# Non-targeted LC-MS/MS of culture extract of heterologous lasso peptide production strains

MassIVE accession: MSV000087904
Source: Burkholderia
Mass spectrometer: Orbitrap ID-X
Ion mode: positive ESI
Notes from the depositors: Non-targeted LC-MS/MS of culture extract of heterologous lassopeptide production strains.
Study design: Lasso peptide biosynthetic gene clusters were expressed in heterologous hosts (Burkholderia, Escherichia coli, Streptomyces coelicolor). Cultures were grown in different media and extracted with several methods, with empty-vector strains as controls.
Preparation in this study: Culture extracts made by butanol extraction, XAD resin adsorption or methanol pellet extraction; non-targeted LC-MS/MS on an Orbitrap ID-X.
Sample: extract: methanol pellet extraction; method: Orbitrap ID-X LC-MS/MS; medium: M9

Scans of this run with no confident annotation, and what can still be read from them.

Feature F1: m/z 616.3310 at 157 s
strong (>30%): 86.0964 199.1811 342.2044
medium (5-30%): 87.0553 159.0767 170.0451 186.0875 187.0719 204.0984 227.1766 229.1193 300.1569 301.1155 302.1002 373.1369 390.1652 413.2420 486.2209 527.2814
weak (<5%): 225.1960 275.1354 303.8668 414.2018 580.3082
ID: Ion formula probably C26H46N7O10+.
Peaks:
- 86.0964: C5H12N+
- 87.0553: C3H7N2O+
- 159.0767: C6H11N2O3+
- 186.0875: C7H12N3O3+
- 199.1811: C11H23N2O+
- 225.1960: C13H25N2O+
- 229.1193: C11H13N6+
- 275.1354: C10H19N4O5+
- 300.1569: C14H18N7O+
- 302.1002: C12H12N7O3+
- 527.2814: C23H39N6O8+ loss of C3H7NO2
- 580.3082: C26H42N7O8+ loss of 2 H2O

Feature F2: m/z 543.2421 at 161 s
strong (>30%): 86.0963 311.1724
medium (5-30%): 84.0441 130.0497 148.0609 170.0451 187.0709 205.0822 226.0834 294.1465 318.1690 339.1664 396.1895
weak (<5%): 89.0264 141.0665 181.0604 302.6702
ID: By mass alone: 130.0497 C5H8NO3+, 86.0963 C5H12N+, 84.0441 C4H6NO+. Often a marker: 86.0963 (leucine or isoleucine immonium); isomers are possible.

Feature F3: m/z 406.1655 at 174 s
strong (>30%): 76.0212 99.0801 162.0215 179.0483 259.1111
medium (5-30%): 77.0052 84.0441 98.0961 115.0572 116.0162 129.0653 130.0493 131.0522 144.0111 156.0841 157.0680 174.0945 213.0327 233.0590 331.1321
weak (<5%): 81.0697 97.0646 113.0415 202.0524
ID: C16H28N3O7S+; most likely C16H27N3O7S as [M+H]+. No structure assigned. Likely class: Carboxylic acids and derivatives.
Candidates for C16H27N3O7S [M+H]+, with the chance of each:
- CCCC(CC=O)SCC(NC(=O)CCC(N)C(=O)O)C(=O)NCC(=O)O, p=30%
- not listed, p=70%
Peaks:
- 76.0212: C2H6NS+
- 77.0052: C2H5OS+
- 81.0697: C6H9+
- 84.0441: C4H6NO+
- 97.0646: C6H9O+
- 98.0961: C6H12N+
- 99.0801: C6H11O+
- 113.0415: C6H9S+
- 115.0572: C6H11S+
- 116.0162: C4H6NOS+
- 129.0653: C5H9N2O2+
- 130.0493: C5H8NO3+
- 131.0522: C6H11OS+
- 144.0111: C5H6NO2S+
- 156.0841: C8H14NS+
- 157.0680: C8H13OS+
- 162.0215: C5H8NO3S+
- 174.0945: C8H16NOS+
- 233.0590: C8H13N2O4S+ loss of C8H15NO3
- 259.1111: C11H19N2O3S+ loss of C5H9NO4
- 331.1321: C14H23N2O5S+ loss of C2H5NO2

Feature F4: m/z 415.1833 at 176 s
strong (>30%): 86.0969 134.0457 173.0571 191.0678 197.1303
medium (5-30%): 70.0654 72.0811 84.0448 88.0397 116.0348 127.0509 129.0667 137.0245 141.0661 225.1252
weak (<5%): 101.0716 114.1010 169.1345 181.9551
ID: By mass alone: 141.0661 C6H9N2O2+, 116.0348 C4H6NO3+, 88.0397 C3H6NO2+, 86.0969 C5H12N+, 84.0448 C4H6NO+, 72.0811 C4H10N+, 70.0654 C4H8N+. Often a marker: 86.0969 (leucine or isoleucine immonium), 70.0654 (proline immonium); isomers are possible.

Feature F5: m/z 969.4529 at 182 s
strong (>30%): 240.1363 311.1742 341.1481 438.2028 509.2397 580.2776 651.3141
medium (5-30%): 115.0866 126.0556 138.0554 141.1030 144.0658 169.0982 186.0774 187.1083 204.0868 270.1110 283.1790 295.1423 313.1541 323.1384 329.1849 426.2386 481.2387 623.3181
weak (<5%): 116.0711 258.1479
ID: By mass alone: 144.0658 C6H10NO3+, 138.0554 C7H8NO2+, 115.0866 C5H11N2O+.

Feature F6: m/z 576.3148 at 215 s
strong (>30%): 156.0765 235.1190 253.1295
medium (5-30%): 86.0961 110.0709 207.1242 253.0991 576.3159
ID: By mass alone: 156.0765 C6H10N3O2+, 110.0709 C5H8N3+, 86.0961 C5H12N+. Often a marker: 110.0709 (histidine immonium), 86.0961 (leucine or isoleucine immonium); isomers are possible.

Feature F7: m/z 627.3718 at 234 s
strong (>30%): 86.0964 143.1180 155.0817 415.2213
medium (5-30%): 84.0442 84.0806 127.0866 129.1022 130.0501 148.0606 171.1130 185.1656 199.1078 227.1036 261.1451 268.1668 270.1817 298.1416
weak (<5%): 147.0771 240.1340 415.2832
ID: By mass alone: 171.1130 C8H15N2O2+, 155.0817 C7H11N2O2+, 143.1180 C7H15N2O+, 130.0501 C5H8NO3+, 129.1022 C6H13N2O+, 127.0866 C6H11N2O+, 86.0964 C5H12N+, 84.0806 C5H10N+, 84.0442 C4H6NO+. Often a marker: 86.0964 (leucine or isoleucine immonium); isomers are possible.

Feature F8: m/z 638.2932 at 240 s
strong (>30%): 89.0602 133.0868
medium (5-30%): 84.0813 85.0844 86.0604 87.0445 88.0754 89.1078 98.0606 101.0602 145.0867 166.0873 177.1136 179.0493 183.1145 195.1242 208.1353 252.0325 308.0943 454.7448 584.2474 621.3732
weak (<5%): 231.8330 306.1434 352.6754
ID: By mass alone: 101.0602 C5H9O2+, 98.0606 C5H8NO+, 89.1078 C4H13N2+, 89.0602 C4H9O2+, 88.0754 C4H10NO+, 87.0445 C4H7O2+, 86.0604 C4H8NO+, 84.0813 C5H10N+. Often a marker: 89.0602 (polyethylene glycol unit), 84.0813 (lysine or pipecolate immonium); isomers are possible.

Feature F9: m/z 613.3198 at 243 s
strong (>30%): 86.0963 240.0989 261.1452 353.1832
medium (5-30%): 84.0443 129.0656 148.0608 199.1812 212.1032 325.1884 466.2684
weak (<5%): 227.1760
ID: By mass alone: 129.0656 C5H9N2O2+, 86.0963 C5H12N+, 84.0443 C4H6NO+. Often a marker: 86.0963 (leucine or isoleucine immonium); isomers are possible.

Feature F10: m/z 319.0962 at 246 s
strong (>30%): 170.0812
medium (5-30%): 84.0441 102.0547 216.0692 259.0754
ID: Ion formula probably C12H19N2O6S+.
Peaks:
- 84.0441: C4H6NO+
- 102.0547: C4H8NO2+
- 170.0812: C8H12NO3+ loss of C4H7NO3S
- 216.0692: C9H14NO3S+ loss of C3H5NO3
- 259.0754: C10H15N2O4S+ loss of C2H4O2

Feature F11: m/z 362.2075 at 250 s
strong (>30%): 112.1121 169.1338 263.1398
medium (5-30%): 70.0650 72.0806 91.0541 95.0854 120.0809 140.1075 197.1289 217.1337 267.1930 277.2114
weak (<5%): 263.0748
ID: Ion formula probably C19H28N3O4+.
Candidates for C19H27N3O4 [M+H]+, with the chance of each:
- Val-Pro-Phe, CC(C)C(N)C(=O)N1CCCC1C(=O)NC(Cc1ccccc1)C(=O)O, p=34%
- not listed, p=66%
Peaks:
- 70.0650: C4H8N+
- 72.0806: C4H10N+
- 91.0541: C7H7+
- 95.0854: C7H11+
- 112.1121: C7H14N+
- 120.0809: C8H10N+
- 140.1075: C8H14NO+
- 169.1338: C9H17N2O+ loss of C10H11NO3
- 197.1289: C10H17N2O2+ loss of C9H11NO2
- 217.1337: C13H17N2O+ loss of C6H11NO3
- 263.1398: C14H19N2O3+ loss of C5H9NO

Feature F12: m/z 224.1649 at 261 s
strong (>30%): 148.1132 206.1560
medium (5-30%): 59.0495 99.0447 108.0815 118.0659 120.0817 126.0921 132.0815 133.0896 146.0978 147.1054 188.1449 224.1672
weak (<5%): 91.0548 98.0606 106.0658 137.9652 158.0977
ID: Composition C13H22NO2+; not identified further. A better scan would help confirm this.

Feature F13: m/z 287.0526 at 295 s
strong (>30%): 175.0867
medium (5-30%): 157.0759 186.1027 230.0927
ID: Candidate ion formulas, none certain: C11H15N2O3S2+, score 0.40.

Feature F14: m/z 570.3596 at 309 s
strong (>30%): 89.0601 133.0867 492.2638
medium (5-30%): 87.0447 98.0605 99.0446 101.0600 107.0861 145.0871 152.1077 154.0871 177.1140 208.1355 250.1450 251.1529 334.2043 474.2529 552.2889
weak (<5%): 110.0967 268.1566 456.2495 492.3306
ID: By mass alone: 107.0861 C8H11+, 101.0600 C5H9O2+, 99.0446 C5H7O2+, 98.0605 C5H8NO+, 89.0601 C4H9O2+, 87.0447 C4H7O2+. Often a marker: 89.0601 (polyethylene glycol unit); isomers are possible.

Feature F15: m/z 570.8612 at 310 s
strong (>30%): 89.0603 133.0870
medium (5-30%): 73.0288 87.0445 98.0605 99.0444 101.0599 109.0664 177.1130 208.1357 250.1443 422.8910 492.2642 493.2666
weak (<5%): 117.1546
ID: By mass alone: 101.0599 C5H9O2+, 99.0444 C5H7O2+, 98.0605 C5H8NO+, 89.0603 C4H9O2+, 87.0445 C4H7O2+, 73.0288 C3H5O2+. Often a marker: 89.0603 (polyethylene glycol unit); isomers are possible.

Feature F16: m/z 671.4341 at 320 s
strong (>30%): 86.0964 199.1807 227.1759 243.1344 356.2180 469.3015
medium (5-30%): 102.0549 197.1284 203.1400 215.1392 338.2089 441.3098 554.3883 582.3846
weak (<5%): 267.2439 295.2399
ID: Ion formula probably C32H59N6O9+.
Candidates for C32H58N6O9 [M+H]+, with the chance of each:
- CCC(C)C(N)C(=O)NC(C)C(=O)NC(CCC(=O)O)C(=O)NC(CC(C)C)C(=O)NC(CC(C)C)C(=O)NC(CC(C)C)C(=O)O (in silico), p=13%
- CCC(C)C(NC(=O)C(C)NC(=O)C(NC(=O)CNC(=O)C(CC(C)C)NC(=O)C(CC(C)C)NC(=O)C(C)O)C(C)CC)C(=O)O (in silico), p=4%
- not listed, p=83%
Peaks:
- 86.0964: C5H12N+
- 102.0549: C4H8NO2+
- 197.1284: C10H17N2O2+
- 199.1807: C11H23N2O+
- 215.1392: C10H19N2O3+
- 227.1759: C12H23N2O2+
- 267.2439: C16H31N2O+
- 356.2180: C17H30N3O5+
- 469.3015: C23H41N4O6+
- 582.3846: C29H52N5O7+ loss of C3H7NO2
